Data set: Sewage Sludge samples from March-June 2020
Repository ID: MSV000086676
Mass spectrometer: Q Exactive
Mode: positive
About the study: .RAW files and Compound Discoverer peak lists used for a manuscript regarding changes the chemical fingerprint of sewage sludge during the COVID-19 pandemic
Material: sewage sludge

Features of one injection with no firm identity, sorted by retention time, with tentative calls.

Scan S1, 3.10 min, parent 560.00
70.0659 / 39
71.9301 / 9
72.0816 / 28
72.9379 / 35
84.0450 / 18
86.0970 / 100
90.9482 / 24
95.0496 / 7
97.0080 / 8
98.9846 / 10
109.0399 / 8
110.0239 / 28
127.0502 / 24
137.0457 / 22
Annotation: Reads as inorganic or metal-containing ion. This scan alone may not settle the call. Confidence 0.78.

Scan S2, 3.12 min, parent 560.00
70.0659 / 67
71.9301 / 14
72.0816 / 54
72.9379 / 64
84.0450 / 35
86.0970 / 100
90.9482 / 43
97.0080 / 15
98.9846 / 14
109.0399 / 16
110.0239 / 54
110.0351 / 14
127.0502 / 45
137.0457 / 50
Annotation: Reads as inorganic or metal-containing ion. This scan alone may not settle the call. Confidence 0.78.

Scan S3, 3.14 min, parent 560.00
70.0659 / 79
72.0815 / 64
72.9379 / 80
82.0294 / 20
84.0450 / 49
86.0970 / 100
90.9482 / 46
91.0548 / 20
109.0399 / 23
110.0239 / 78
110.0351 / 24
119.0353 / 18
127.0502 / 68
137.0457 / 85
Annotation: Reads as inorganic or metal-containing ion. This scan alone may not settle the call. Confidence 0.78.

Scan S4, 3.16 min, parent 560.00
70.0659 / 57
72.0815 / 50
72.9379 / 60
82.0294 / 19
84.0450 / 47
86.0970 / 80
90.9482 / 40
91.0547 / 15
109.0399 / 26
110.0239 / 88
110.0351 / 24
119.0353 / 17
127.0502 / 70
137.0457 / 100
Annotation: Reads as inorganic or metal-containing ion. This scan alone may not settle the call. Confidence 0.78.

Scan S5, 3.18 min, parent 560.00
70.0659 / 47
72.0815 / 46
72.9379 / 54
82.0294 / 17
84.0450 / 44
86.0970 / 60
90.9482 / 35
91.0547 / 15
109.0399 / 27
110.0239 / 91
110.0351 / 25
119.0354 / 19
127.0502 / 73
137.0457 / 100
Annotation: Reads as inorganic or metal-containing ion. This scan alone may not settle the call. Confidence 0.78.

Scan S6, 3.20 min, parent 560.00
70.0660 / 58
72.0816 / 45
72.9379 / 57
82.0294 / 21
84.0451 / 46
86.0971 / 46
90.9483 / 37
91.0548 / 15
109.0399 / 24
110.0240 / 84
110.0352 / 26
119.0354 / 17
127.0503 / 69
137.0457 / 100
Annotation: Reads as inorganic or metal-containing ion. This scan alone may not settle the call. Confidence 0.78.

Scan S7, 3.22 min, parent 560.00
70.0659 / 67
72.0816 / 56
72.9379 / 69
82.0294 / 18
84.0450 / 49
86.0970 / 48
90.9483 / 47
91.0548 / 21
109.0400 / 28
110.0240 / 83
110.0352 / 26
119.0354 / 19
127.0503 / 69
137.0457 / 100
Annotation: Reads as inorganic or metal-containing ion. This scan alone may not settle the call. Confidence 0.78.

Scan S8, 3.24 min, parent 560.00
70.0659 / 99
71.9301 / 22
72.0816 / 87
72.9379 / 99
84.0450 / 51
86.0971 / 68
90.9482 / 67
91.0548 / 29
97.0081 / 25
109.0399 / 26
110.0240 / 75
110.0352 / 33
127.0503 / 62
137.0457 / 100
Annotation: Reads as inorganic or metal-containing ion. This scan alone may not settle the call. Confidence 0.78.
